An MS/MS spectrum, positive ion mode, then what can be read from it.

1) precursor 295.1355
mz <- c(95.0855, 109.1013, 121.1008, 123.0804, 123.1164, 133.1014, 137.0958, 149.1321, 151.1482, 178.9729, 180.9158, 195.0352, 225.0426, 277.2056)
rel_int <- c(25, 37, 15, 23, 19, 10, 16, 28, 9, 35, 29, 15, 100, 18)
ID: Reads as siloxane background ion. A better scan would help confirm this. (p = 0.93). Retention time: 4591 s.

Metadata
Source: Mus musculus
Instrument: LTQ Orbitrap Velos Pro
Preparation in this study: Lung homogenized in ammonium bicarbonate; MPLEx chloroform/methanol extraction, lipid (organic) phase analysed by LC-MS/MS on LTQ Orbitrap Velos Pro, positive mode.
Material: lung
Time: 7 days
Method: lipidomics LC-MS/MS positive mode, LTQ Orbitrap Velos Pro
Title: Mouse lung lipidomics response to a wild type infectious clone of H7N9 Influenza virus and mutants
Keywords: omics, lipidomics, H7N9
MassIVE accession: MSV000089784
